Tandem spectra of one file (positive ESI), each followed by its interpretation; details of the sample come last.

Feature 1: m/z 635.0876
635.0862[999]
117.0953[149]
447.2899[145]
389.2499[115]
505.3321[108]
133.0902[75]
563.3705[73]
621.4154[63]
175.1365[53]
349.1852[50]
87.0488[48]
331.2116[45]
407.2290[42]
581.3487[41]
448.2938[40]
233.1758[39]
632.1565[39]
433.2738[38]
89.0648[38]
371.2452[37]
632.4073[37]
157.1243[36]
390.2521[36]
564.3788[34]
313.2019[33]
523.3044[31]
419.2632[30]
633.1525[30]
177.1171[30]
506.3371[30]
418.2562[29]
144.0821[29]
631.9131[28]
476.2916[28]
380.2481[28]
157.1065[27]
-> Unknown. RT = 9.1 min

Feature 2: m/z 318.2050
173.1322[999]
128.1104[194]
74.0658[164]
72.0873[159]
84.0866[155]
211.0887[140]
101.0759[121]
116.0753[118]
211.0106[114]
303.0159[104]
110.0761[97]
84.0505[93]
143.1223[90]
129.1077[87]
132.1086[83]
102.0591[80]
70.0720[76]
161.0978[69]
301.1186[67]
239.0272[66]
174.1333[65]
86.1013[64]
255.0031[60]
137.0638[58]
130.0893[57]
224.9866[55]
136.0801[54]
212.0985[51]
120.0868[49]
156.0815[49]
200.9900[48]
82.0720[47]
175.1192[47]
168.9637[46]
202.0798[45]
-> Ion formula probably C14H28N3O5+. The call may need more than this one scan. Some main peaks are unassigned, so the spectrum may be mixed. RT = 2.2 min

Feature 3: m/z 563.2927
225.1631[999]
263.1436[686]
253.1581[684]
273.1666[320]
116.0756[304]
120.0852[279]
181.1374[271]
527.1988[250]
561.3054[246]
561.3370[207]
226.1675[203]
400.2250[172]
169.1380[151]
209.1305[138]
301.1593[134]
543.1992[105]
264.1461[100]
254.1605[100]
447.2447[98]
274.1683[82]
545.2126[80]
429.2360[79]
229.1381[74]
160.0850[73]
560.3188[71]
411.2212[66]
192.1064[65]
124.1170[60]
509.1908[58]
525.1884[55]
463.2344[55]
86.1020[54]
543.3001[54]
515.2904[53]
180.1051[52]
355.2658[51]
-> Ion formula probably C28H43N4O6S+. Estimated probability 0.53. RT = 4.7 min.
Assigned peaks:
- 120.0852 C5H14NS+
- 192.1064 C8H18NO2S+
- 209.1305 C11H17N2O2+
- 229.1381 C11H21N2OS+
- 400.2250 C22H30N3O4+
- 463.2344 C26H31N4O4+
- 515.2904 C27H39N4O6+

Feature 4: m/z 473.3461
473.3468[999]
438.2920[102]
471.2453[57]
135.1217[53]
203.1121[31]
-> Ion formula probably C24H50NaO7+. Another ion of the same compound would help confirm this. RT = 7.4 min

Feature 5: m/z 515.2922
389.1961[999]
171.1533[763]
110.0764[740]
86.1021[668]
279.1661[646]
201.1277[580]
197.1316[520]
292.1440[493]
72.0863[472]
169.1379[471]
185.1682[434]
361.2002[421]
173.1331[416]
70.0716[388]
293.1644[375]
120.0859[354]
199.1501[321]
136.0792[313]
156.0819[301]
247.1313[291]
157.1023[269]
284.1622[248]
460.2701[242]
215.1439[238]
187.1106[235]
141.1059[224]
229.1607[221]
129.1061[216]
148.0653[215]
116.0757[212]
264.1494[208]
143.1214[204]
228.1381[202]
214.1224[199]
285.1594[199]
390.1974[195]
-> No confident match or formula. RT = 3.1 min

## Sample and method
Species: Mus musculus
Instrument: impact
Material: feces
Health: Chagas disease (infected)
Infection phase: pre
Time: day 0 post-infection
Latitude and longitude as deposited: 32.84 N, 117.26 W
Treatment: Trypanosoma cruzi infection (CL+Luc)
Extract: 50% methanol
Method: LC-MS C18 positive ESI, maXis Impact
MassIVE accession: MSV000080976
